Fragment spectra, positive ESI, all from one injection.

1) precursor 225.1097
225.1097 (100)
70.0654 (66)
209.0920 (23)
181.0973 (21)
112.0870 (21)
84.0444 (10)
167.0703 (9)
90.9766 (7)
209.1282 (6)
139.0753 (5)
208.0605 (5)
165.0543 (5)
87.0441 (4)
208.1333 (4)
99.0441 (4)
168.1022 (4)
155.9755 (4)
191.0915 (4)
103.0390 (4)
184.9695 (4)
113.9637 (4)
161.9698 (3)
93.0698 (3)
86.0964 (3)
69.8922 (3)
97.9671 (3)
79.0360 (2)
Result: Low-mass fragments fit 112.0870 C5H10N3+, 103.0390 C4H7O3+, 99.0441 C5H7O2+, 87.0441 C4H7O2+, 70.0654 C4H8N+. RT 30 s.

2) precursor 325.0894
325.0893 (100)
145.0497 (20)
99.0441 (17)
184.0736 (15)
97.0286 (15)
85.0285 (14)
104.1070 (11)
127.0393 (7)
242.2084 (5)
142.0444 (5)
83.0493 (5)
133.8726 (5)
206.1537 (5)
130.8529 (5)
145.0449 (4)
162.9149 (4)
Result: Low-mass fragments fit 145.0497 C6H9O4+, 127.0393 C6H7O3+, 104.1070 C5H14NO+, 99.0441 C5H7O2+, 97.0286 C5H5O2+, 85.0285 C4H5O2+, 83.0493 C5H7O+. RT 29 s.

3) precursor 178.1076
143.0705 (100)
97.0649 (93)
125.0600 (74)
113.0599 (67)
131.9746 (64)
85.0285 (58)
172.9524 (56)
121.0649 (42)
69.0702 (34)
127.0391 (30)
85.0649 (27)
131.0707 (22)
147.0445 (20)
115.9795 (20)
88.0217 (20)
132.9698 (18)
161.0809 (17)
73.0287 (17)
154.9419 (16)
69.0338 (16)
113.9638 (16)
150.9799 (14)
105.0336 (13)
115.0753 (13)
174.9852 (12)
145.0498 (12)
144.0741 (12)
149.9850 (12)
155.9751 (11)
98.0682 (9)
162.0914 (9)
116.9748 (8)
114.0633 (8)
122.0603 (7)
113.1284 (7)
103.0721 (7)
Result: Neutral losses: NH3 to 161.0809, H2O + NH3 to 143.0705. Low-mass fragments fit 161.0809 C7H13O4+, 131.0707 C6H11O3+, 115.0753 C6H11O2+, 85.0649 C5H9O+, 73.0287 C3H5O2+, 69.0702 C5H9+. Tentative formulas, best first: C7H16NO4+ (59% of fragment height). RT 26 s.

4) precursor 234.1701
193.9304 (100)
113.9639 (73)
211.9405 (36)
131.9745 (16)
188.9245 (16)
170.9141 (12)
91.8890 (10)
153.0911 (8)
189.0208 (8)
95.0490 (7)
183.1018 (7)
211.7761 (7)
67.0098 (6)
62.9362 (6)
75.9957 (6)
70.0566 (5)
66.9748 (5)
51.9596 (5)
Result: Reads as inorganic or metal-containing ion. RT 27 s.

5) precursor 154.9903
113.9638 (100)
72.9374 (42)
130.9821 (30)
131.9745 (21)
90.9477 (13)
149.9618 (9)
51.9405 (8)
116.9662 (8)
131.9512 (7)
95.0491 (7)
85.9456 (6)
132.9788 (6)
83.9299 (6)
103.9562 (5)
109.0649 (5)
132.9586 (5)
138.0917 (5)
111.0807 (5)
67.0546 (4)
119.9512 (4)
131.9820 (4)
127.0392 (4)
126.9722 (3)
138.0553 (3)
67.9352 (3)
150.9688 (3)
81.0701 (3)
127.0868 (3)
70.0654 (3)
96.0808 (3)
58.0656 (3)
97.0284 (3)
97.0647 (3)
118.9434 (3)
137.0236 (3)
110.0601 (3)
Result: Reads as inorganic or metal-containing ion. RT 27 s.

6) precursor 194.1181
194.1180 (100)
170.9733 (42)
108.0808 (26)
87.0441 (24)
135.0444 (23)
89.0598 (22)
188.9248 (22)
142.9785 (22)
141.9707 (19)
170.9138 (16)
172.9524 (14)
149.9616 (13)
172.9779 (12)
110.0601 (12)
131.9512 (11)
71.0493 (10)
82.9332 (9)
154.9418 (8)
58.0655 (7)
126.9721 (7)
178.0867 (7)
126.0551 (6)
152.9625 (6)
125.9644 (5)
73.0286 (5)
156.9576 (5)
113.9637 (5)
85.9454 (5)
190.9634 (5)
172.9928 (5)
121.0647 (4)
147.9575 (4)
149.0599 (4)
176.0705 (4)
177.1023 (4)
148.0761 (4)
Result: Tentative composition C11H16NO2+. A better scan would help confirm this. RT 27 s.

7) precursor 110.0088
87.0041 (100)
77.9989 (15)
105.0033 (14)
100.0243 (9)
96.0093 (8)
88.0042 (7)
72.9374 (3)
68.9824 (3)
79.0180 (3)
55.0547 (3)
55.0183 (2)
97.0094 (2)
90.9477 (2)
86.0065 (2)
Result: Probably not a sample metabolite as such: magnesium adduct ion, MgC3H4NO2+. RT 32 s.

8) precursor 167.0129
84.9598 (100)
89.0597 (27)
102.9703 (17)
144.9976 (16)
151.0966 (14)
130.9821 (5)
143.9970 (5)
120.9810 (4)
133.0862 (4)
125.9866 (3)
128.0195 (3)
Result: Reads as inorganic or metal-containing ion. A better scan would help confirm this. RT 26 s.

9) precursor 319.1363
319.1364 (100) <precursor>
141.0549 (29) <C7H9O3+>
109.0285 (19) <C6H5O2+>
85.0284 (10) <C4H5O2+>
188.0548 (4)
207.0650 (3)
145.0500 (3) <C6H9O4+>
127.0395 (3) <C6H7O3+>
91.8878 (2)
86.9984 (2)
201.0742 (2) <C7H14NaO5+>
175.9417 (2)
113.8975 (2)
89.0891 (2)
271.1722 (2)
91.8906 (2)
216.9500 (2)
54.0126 (2)
Result: Tentative composition C12H24NaO8+. A better scan would help confirm this. RT 27 s.

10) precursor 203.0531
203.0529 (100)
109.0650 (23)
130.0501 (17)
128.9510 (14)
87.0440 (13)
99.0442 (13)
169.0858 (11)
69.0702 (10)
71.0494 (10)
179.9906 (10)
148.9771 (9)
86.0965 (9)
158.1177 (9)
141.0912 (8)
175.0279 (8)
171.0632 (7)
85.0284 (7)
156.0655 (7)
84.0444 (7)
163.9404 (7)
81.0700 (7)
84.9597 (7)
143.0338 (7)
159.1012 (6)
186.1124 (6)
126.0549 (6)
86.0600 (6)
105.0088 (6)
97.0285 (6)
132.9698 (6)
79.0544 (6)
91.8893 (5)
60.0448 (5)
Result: Low-mass fragments fit 130.0501 C5H8NO3+, 126.0549 C6H8NO2+, 97.0285 C5H5O2+, 87.0440 C4H7O2+, 85.0284 C4H5O2+, 84.0444 C4H6NO+, 79.0544 C6H7+, 71.0494 C4H7O+, 60.0448 C2H6NO+. RT 27 s.

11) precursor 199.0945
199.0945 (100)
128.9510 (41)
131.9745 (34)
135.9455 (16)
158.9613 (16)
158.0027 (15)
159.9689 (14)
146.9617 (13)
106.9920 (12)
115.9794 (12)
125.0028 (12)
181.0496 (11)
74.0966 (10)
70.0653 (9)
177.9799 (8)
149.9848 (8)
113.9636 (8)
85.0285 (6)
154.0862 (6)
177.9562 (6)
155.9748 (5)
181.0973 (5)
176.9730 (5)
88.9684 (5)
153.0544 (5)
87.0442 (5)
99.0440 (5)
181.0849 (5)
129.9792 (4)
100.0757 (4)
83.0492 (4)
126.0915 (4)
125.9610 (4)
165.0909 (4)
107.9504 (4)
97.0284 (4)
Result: Neutral losses: H2O to 181.0849. Low-mass fragments fit 154.0862 C8H12NO2+, 153.0544 C8H9O3+, 126.0915 C7H12NO+, 99.0440 C5H7O2+, 87.0442 C4H7O2+, 70.0653 C4H8N+. RT 26 s.

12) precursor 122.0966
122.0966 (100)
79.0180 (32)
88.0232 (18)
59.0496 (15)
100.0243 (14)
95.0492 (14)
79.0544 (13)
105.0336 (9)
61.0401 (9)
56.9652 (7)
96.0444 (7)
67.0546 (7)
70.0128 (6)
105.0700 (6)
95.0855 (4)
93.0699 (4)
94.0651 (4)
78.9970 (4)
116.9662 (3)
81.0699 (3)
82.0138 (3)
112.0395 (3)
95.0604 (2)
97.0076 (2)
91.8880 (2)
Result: The ion is C8H12N+. A better scan would help confirm this. RT 28 s.

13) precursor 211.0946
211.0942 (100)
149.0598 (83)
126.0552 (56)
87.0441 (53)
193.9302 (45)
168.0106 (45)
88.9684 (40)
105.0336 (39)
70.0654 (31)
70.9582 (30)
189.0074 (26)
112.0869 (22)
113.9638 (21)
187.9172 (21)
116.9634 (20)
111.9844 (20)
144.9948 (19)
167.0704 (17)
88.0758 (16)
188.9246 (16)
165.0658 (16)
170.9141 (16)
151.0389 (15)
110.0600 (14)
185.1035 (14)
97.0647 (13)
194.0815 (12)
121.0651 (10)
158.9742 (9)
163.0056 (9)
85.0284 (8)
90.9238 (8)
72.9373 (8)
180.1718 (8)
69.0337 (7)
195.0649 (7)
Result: Low-mass fragments fit 112.0869 C5H10N3+, 97.0647 C6H9O+, 88.0758 C4H10NO+, 87.0441 C4H7O2+, 85.0284 C4H5O2+, 70.0654 C4H8N+, 69.0337 C4H5O+. RT 31 s.

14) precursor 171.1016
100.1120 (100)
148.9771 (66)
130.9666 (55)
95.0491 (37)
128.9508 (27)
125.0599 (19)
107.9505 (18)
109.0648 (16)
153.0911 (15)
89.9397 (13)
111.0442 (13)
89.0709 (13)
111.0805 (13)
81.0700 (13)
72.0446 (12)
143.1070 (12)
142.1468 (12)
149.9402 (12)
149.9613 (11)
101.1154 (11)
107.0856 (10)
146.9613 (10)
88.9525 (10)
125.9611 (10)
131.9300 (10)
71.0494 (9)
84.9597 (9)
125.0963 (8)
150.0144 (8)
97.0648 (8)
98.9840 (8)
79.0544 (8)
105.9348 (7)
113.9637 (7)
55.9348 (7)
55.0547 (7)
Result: C9H15O3+; most likely C9H14O3 as [M+H]+. No structure assigned. Much of the strong signal is not assigned to this ion. RT 30 s.

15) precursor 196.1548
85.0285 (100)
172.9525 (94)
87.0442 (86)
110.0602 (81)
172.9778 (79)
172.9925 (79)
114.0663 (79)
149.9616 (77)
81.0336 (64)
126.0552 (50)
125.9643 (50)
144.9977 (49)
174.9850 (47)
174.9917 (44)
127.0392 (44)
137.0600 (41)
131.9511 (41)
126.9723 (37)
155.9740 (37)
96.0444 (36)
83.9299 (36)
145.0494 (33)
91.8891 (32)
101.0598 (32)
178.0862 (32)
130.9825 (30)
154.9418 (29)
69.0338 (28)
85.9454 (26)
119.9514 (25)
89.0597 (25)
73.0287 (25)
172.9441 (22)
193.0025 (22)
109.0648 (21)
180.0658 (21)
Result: No confident match or formula. RT 25 s.

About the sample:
Sample origin: Homo sapiens
MS platform: Q Exactive
Preparation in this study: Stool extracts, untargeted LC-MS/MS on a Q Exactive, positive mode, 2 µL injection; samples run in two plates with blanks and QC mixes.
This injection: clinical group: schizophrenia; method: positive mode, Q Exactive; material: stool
Title: Schizophrenia and aging study
